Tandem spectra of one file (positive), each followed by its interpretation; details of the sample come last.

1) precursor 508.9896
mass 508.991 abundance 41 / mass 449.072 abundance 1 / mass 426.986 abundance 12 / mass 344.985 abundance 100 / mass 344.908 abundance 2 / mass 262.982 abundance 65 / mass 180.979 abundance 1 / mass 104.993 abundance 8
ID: Likely inorganic or metal-containing ion. Estimated probability 0.80. Retention time: 24 s.

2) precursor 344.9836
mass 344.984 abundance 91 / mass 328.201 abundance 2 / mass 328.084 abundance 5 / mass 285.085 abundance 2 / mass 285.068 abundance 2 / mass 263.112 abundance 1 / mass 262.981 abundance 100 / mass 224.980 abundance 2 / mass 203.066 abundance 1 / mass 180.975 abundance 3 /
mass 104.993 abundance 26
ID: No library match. Ranked ion formulas (unconfirmed): C11H9N2O7S2+ (69% of fragment height). Retention time: 26 s.

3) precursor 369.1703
mass 369.171 abundance 100 ion C22H25O5+ precursor / mass 309.159 abundance 11 / mass 131.083 abundance 9 / mass 105.070 abundance 32 ion C8H9+ / mass 101.061 abundance 4 ion C5H9O2+
ID: Best ion formula, uncertain: C22H25O5+. This ion alone may not settle the call. Estimated probability 0.61. Retention time: 33 s.

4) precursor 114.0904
mass 114.092 abundance 100 ion C6H12NO+ precursor / mass 97.068 abundance 6 / mass 96.082 abundance 10 ion C6H10N+ loss of H2O / mass 81.056 abundance 3 / mass 79.056 abundance 10 ion C6H7+ loss of H2O + NH3 / mass 77.041 abundance 3 / mass 69.073 abundance 6 / mass 55.058 abundance 4 / mass 51.027 abundance 2
ID: Likely Caprolactam, OC1=NCCCCC1 (C6H11NO, [M+H]+). Estimated probability 0.71. Retention time: 60 s.
Candidates for C6H11NO [M+H]+, with the chance of each: Caprolactam, OC1=NCCCCC1 0.71; 2,3,4,5-tetrahydropyridin-6-ylmethanol, OCC1=NCCCC1 0.04; 2-Acetylpyrrolidine, CC(=O)C1CCCN1 0.04; none of these 0.21

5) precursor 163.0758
mass 163.074 abundance 100 ion C10H11O2+ precursor / mass 147.094 abundance 3 / mass 147.082 abundance 10 / mass 118.087 abundance 12 / mass 105.034 abundance 91 ion C7H5O+ loss of C3H6O / mass 102.967 abundance 17 / mass 101.100 abundance 6 / mass 91.058 abundance 17 / mass 89.058 abundance 4 / mass 77.039 abundance 56 ion C6H5+ loss of C4H6O2 /
mass 73.067 abundance 9 / mass 62.932 abundance 2 / mass 51.030 abundance 2
ID: Best ion formula, uncertain: C10H11O2+. May be an in-source fragment. Estimated probability 0.55. Retention time: 60 s.

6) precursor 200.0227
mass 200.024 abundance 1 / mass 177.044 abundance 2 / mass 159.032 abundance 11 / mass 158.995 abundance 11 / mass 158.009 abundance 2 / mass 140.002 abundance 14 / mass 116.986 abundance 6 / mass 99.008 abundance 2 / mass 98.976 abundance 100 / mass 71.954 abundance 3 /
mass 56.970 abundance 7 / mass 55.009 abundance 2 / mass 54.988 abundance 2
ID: Likely calcium adduct ion: CaC6H10NO4+. Estimated probability 0.80. Retention time: 60 s.

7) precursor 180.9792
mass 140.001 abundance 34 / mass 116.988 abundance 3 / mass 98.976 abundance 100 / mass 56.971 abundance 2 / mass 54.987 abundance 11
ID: Likely inorganic or metal-containing ion. Estimated probability 0.80. Retention time: 62 s.

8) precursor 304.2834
mass 304.287 abundance 100 ion C17H38NO3+ precursor / mass 287.159 abundance 3 / mass 287.145 abundance 6 / mass 262.983 abundance 3 / mass 256.264 abundance 14 ion C16H34NO+ loss of CH4O2 / mass 243.995 abundance 2 / mass 212.249 abundance 1 / mass 212.235 abundance 6 / mass 199.171 abundance 2 / mass 117.023 abundance 1 /
mass 113.060 abundance 34 ion C6H9O2+ / mass 111.116 abundance 2 ion C8H15+ / mass 98.988 abundance 2 / mass 91.054 abundance 4 ion C7H7+ / mass 88.076 abundance 2 ion C4H10NO+ / mass 85.098 abundance 2 / mass 69.036 abundance 3 / mass 58.067 abundance 1
ID: Best ion formula, uncertain: C17H38NO3+. The call may need more than this one scan. Estimated probability 0.51. Retention time: 63 s.

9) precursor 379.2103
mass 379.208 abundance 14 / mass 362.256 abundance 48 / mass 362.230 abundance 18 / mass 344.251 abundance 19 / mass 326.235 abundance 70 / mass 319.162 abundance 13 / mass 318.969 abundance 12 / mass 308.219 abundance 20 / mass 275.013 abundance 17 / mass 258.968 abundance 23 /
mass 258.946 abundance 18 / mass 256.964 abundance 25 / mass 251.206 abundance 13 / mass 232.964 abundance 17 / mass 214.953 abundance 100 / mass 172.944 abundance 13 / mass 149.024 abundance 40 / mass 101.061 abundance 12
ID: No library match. No confident formula. Retention time: 70 s.

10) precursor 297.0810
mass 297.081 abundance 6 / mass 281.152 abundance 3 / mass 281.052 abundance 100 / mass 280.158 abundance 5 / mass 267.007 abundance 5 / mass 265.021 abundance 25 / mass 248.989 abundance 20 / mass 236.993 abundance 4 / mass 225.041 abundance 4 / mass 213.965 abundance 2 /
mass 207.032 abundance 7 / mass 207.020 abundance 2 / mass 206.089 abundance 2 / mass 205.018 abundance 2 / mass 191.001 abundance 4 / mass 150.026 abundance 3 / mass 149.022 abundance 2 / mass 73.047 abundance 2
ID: Likely siloxane background ion. Estimated probability 0.95. Retention time: 87 s.

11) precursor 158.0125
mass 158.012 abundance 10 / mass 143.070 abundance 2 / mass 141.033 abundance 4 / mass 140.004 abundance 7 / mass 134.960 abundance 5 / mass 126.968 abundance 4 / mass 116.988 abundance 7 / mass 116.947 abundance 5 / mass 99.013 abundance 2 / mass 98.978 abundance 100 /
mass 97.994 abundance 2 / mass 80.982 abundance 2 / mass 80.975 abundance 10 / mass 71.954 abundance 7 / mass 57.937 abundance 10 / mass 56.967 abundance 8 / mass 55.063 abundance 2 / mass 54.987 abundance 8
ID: Likely inorganic or metal-containing ion. Estimated probability 0.80. Retention time: 95 s.

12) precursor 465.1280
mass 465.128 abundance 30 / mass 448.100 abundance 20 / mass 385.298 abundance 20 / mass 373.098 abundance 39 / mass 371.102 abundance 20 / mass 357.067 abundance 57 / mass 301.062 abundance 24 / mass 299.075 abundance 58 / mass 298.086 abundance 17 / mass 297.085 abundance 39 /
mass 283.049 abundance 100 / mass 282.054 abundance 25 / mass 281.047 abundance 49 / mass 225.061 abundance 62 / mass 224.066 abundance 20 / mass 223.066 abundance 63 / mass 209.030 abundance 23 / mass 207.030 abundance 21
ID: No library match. Ranked ion formulas (unconfirmed): C16H25N4O10S+ (89% of fragment height). Precursor loses NH3 to 448.100. Retention time: 134 s.

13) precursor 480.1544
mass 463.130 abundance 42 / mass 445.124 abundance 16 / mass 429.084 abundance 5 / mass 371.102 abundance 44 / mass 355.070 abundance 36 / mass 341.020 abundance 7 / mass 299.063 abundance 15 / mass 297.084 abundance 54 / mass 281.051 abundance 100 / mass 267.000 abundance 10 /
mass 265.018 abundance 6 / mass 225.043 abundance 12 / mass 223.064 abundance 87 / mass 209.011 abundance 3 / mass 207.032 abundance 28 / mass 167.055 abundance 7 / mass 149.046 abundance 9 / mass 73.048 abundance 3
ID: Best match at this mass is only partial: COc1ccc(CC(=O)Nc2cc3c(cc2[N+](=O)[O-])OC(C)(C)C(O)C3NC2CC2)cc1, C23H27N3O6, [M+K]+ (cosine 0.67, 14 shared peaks). No confident formula. Precursor loses NH3 to 463.130. Retention time: 137 s.

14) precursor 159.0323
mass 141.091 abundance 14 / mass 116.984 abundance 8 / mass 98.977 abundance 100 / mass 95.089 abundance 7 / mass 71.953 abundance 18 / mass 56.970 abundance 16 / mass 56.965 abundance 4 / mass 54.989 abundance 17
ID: Likely inorganic or metal-containing ion. Estimated probability 0.80. Retention time: 163 s.

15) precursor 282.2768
mass 282.279 abundance 100 ion C18H36NO+ precursor / mass 265.254 abundance 13 ion C18H33O+ loss of NH3 / mass 265.159 abundance 5 / mass 247.240 abundance 12 ion C18H31+ loss of H2O + NH3 / mass 247.115 abundance 3 / mass 195.036 abundance 7 / mass 191.178 abundance 2 / mass 180.978 abundance 10 / mass 163.147 abundance 3 / mass 162.008 abundance 3 /
mass 149.133 abundance 3 ion C11H17+ / mass 135.117 abundance 4 ion C10H15+ / mass 116.968 abundance 4 / mass 109.102 abundance 3 ion C8H13+ / mass 97.099 abundance 3 / mass 83.087 abundance 3 ion C6H11+ / mass 69.071 abundance 4 ion C5H9+ / mass 55.057 abundance 5
ID: Probably FA 18:1 amide, C18H35NO, as [M+H]+. Estimated probability 0.74. Retention time: 167 s.

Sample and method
Source: Homo sapiens
Material: lipid standards
Run type: standard
Method: positive mode
Title: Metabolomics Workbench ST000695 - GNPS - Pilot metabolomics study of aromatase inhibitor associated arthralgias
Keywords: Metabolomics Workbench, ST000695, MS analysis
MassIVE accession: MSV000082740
